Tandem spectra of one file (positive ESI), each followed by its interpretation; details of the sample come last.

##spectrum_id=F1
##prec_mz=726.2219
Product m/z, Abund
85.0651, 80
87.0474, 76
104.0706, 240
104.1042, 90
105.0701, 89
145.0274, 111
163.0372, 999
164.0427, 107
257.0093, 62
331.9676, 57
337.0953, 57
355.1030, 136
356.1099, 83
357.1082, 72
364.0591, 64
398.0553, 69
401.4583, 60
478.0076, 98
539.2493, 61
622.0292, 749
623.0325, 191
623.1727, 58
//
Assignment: Tentative composition C32H40NO18+. Much of the strong signal is not assigned to this ion. It comes off at 2.7 min.

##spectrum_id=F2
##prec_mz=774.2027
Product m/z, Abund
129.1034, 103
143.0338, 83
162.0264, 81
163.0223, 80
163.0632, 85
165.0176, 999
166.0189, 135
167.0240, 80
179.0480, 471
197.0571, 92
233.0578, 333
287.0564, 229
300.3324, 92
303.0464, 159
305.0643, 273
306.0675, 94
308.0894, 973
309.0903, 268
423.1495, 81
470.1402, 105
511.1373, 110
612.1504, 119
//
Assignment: Tentative composition C31H40N3O18S+. It comes off at 2.7 min.
Peak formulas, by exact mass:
- 143.0338 = C6H7O4+
- 165.0176 = C8H5O4+
- 308.0894 = C10H18N3O6S+

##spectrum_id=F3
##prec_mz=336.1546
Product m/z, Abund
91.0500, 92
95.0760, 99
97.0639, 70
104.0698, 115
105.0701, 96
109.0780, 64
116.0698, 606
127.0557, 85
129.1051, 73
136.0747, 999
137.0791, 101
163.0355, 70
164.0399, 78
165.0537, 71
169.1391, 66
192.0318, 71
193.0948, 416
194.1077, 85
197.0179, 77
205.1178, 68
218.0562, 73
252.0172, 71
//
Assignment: Ion C16H22N3O5+, likely [M+H]+ of C16H21N3O5; structure open. Likely class: Carboxylic acids and derivatives. It comes off at 2.8 min.
Ranked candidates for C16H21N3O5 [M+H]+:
- Gly-Tyr-Pro, NCC(=O)NC(Cc1ccc(O)cc1)C(=O)N1CCCC1C(=O)O: 32%
- Tyr-Gly-Pro, NC(Cc1ccc(O)cc1)C(=O)NCC(=O)N1CCCC1C(=O)O: 11%
- NCC(=O)NC(Cc1cccc(O)c1)C(=O)N1CCCC1C(=O)O (in silico): 3%
- none of these: 54%
Peak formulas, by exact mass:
- 91.0500 = C2H7N2O2+
- 97.0639 = C6H9O+
- 104.0698 = C4H10NO2+
- 105.0701 = C8H9+
- 116.0698 = C5H10NO2+
- 136.0747 = C8H10NO+
- 163.0355 = C4H7N2O5+
- 165.0537 = C9H9O3+
- 197.0179 = C7H5N2O5+
- 205.1178 = C8H17N2O4+
- 218.0562 = C10H8N3O3+

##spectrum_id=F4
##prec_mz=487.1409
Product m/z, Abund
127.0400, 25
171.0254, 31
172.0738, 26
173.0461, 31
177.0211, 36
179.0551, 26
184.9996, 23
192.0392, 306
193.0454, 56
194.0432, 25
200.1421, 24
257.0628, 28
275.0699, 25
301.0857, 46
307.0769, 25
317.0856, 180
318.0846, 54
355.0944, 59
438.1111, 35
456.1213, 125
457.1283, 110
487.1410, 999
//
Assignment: [M+Na]+ of C19H28O13; a weak lead is COc1cc(OC2OC(COC3OCC(O)(CO)C3O)C(O)C(O)C2O)cc(OC)c1O or something close to it. Likely class: Organooxygen compounds. It comes off at 2.9 min.
Ranked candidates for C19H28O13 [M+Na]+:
- COc1cc(OC2OC(COC3OCC(O)(CO)C3O)C(O)C(O)C2O)cc(OC)c1O: 22%
- COc1cc(OC2OC(COC3COC(O)(CO)C3O)C(O)C(O)C2O)cc(OC)c1O: 6%
- COc1cc(OC2OC(COC3OCC(O)(CO)C3O)C(O)C(O)C2O)cc(O)c1OC: 5%
- none of these: 67%
Peak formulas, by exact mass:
- 171.0254 = C5H8NaO5+
- 179.0551 = C6H11O6+
- 192.0392 = C8H9NaO4+•
- 257.0628 = C9H14NaO7+
- 307.0769 = C13H16NaO7+
- 456.1213 = C18H25NaO12+•
- 487.1410 = precursor

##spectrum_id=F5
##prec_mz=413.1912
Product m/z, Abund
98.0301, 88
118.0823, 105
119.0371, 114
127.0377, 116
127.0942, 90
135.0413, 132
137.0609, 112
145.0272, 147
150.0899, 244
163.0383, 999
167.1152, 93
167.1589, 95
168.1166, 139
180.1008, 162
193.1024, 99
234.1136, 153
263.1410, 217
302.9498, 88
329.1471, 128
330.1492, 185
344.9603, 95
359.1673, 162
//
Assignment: Tentative composition C19H29N2O8+. A better scan would help confirm this. It comes off at 2.9 min.

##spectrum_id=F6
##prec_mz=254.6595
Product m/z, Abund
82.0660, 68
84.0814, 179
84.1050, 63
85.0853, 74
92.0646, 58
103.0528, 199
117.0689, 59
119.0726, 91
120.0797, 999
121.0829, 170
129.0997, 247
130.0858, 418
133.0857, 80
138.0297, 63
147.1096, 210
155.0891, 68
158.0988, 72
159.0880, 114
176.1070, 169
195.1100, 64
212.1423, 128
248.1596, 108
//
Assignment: Not annotated. It comes off at 3.1 min.

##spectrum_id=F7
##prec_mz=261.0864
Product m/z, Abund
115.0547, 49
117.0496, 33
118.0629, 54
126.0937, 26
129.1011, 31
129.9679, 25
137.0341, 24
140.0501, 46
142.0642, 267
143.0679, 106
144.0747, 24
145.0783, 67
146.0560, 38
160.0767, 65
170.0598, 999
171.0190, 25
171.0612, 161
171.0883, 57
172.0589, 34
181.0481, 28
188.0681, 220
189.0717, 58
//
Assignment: Formula candidates: C13H13N2O4+ 0.60. The first would be C13H12N2O4 as [M+H]+. If C13H13N2O4+: fragment formulas: 170.0598 C11H8NO+, 142.0642 C10H8N+, 140.0501 C10H6N+, 115.0547 C9H7+. It comes off at 3.4 min.

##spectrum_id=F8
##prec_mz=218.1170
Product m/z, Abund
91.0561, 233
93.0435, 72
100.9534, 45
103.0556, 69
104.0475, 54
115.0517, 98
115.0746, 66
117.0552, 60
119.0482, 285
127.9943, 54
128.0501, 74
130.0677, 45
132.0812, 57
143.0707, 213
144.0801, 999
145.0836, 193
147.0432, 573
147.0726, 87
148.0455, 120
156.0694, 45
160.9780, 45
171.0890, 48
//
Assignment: Ion C13H16NO2+, likely [M+H]+ of C13H15NO2; structure open. Likely class: Indoles and derivatives. It comes off at 3.4 min.
Peak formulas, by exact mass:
- 115.0746 = C6H11O2+
- 119.0482 = C8H7O+ (loss of C5H9NO)
- 128.0501 = C9H6N+ (loss of C4H10O2)
- 132.0812 = C9H10N+ (loss of C4H6O2)
- 144.0801 = C10H10N+ (loss of C3H6O2)
- 147.0432 = C9H7O2+ (loss of C4H9N)

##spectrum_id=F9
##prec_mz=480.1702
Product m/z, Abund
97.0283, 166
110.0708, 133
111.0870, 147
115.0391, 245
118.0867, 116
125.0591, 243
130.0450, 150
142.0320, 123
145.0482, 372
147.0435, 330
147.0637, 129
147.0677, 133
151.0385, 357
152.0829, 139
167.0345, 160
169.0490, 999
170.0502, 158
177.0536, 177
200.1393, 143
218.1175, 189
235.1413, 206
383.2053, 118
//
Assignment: Tentative composition C19H30NO13+. It comes off at 3.4 min.
Peak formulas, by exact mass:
- 97.0283 = C5H5O2+
- 115.0391 = C5H7O3+
- 125.0591 = C7H9O2+
- 147.0435 = C9H7O2+
- 151.0385 = C8H7O3+
- 152.0829 = C9H12O2+•
- 167.0345 = C8H7O4+
- 169.0490 = C8H9O4+
- 177.0536 = C10H9O3+
- 218.1175 = C13H16NO2+

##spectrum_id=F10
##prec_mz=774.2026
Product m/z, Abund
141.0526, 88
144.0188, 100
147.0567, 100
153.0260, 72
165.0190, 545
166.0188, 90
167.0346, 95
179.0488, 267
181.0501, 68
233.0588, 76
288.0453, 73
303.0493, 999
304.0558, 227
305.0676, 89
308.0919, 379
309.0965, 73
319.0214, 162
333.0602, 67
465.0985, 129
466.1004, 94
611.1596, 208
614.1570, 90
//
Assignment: Ion C31H40N3O18S+, likely [M+H]+ of C31H39N3O18S; structure open. A better scan would help confirm this. It comes off at 3.4 min.
Peak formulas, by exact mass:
- 165.0190 = C8H5O4+
- 167.0346 = C8H7O4+
- 181.0501 = C9H9O4+
- 304.0558 = C13H10N3O6+
- 305.0676 = C12H17O7S+
- 465.0985 = C16H21N2O14+
- 466.1004 = C17H24NO12S+

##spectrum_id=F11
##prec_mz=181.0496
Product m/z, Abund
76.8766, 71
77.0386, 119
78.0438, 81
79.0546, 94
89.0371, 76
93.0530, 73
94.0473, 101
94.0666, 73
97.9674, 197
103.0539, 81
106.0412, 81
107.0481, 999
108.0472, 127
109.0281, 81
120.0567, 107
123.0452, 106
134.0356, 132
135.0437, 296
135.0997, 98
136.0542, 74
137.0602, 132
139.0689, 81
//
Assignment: Ion C9H9O4+, likely [M+H]+ of C9H8O4; structure open. It comes off at 3.5 min.
Peak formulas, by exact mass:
- 77.0386 = C6H5+
- 79.0546 = C6H7+
- 103.0539 = C8H7+ (loss of CH2O4)
- 107.0481 = C7H7O+ (loss of C2H2O3)
- 109.0281 = C6H5O2+ (loss of C3H4O2)
- 120.0567 = C8H8O+•
- 134.0356 = C8H6O2+•
- 135.0437 = C8H7O2+ (loss of CH2O2)
- 137.0602 = C8H9O2+ (loss of CO2)

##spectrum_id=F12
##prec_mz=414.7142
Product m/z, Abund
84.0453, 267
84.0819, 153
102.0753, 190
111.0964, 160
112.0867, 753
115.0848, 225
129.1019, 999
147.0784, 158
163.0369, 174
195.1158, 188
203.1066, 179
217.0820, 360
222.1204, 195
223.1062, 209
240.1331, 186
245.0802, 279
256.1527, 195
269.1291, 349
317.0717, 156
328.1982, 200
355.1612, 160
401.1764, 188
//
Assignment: Small ions: 112.0867 C5H10N3+. It comes off at 3.5 min.

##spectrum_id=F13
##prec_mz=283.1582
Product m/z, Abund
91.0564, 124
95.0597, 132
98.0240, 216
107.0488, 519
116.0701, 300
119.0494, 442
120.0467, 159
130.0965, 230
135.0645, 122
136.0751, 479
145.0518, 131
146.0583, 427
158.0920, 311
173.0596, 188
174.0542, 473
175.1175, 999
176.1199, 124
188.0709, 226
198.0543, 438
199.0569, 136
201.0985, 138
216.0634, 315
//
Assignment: Small ions: 130.0965 C5H12N3O+, 95.0597 C5H7N2+. It comes off at 3.5 min.

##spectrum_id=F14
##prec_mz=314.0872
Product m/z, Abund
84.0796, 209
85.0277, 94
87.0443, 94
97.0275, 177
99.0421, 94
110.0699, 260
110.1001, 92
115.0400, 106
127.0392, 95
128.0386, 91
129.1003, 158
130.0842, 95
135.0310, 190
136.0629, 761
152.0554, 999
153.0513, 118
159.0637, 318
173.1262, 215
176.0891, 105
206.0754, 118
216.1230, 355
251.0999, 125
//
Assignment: Small ions: 127.0392 C6H7O3+, 87.0443 C4H7O2+, 85.0277 C4H5O2+. It comes off at 3.5 min.

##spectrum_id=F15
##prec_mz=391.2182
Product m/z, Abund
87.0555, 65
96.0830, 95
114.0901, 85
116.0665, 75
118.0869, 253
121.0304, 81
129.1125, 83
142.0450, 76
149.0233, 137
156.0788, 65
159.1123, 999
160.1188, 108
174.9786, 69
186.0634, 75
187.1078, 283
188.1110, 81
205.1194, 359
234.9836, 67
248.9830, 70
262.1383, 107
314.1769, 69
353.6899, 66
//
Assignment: Tentative composition C16H31N4O7+. It comes off at 3.5 min.
Peak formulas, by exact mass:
- 87.0555 = C3H7N2O+
- 118.0869 = C5H12NO2+
- 129.1125 = C5H13N4+
- 149.0233 = C8H5O3+
- 159.1123 = C7H15N2O2+
- 187.1078 = C8H15N2O3+
- 262.1383 = C10H20N3O5+

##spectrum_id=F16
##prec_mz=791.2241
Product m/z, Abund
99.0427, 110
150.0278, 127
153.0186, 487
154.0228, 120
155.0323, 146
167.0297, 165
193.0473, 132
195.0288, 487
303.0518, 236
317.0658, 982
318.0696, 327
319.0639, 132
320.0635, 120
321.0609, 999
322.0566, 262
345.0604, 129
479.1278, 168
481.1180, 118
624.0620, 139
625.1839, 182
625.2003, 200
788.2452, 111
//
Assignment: Tentative composition C33H43O22+. A better scan would help confirm this. It comes off at 3.5 min.
Peak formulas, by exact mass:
- 153.0186 = C7H5O4+
- 195.0288 = C9H7O5+
- 317.0658 = C16H13O7+
- 319.0639 = C12H15O10+
- 321.0609 = C15H13O8+
- 345.0604 = C17H13O8+
- 481.1180 = C18H25O15+
- 625.1839 = C21H37O21+
- 625.2003 = C25H37O18+

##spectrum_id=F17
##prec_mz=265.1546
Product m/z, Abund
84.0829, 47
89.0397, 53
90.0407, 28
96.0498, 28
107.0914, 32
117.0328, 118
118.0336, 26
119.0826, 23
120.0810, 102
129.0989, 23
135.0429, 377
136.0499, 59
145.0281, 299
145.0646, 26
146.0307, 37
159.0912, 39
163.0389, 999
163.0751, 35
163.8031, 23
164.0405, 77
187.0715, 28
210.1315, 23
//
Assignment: Ion C14H21N2O3+, likely [M+H]+ of C14H20N2O3; structure open. A better scan would help confirm this. It comes off at 3.6 min.
Ranked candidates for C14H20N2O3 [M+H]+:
- CNCCCCNC(=O)C=Cc1ccc(O)c(O)c1 (in silico): 6%
- N-(5-aminopentyl)-3-(3,4-dihydroxyphenyl)prop-2-enamide, NCCCCCNC(=O)C=Cc1ccc(O)c(O)c1 (in silico): 5%
- CN(C)CCCNC(=O)C=Cc1ccc(O)c(O)c1: 4%
- none of these: 85%
Peak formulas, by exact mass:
- 117.0328 = C8H5O+
- 120.0810 = C8H10N+
- 135.0429 = C8H7O2+
- 145.0281 = C9H5O2+
- 163.0389 = C9H7O3+

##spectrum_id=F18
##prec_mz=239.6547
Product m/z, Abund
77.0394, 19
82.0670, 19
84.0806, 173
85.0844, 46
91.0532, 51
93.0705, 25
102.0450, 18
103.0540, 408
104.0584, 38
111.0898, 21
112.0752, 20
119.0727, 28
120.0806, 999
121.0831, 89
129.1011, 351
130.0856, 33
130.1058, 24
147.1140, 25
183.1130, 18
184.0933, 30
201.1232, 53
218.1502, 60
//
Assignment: Not annotated. It comes off at 3.7 min.

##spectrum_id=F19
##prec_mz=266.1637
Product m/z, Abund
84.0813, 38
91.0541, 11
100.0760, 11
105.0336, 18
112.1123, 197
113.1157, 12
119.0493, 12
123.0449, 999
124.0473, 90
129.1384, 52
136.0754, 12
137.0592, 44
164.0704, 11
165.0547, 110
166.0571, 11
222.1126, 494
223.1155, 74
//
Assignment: Small ions: 129.1384 C7H17N2+, 112.1123 C7H14N+. It comes off at 3.7 min.

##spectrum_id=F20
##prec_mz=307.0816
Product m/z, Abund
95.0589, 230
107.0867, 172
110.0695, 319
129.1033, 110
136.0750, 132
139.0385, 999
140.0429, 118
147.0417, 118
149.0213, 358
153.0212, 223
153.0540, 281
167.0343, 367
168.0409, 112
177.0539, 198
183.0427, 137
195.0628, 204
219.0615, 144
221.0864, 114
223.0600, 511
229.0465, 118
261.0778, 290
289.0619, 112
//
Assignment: No confident match or formula. It comes off at 3.8 min.

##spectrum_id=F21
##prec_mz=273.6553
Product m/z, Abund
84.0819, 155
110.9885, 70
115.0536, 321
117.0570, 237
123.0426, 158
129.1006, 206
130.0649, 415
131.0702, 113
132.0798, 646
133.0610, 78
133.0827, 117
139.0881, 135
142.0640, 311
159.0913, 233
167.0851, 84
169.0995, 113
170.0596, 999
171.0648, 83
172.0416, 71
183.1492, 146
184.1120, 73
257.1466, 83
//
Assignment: Not annotated. It comes off at 3.8 min.

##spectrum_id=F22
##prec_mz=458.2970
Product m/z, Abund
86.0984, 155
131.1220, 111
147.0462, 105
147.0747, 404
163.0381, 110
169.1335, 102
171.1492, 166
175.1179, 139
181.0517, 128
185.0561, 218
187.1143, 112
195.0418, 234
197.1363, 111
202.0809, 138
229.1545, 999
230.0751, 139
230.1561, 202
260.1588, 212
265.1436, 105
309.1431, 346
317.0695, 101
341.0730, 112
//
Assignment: Small ions: 171.1492 C9H19N2O+, 169.1335 C9H17N2O+. It comes off at 3.8 min.

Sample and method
Sample origin: Solanum tuberosum
Acquired on: maXis Impact
Sample metadata: method: C18 reversed-phase, positive polarity, maXis Impact; material: potato tuber; strain: Purple Majesty; flesh color: Purple; treatment: Steamed
Project: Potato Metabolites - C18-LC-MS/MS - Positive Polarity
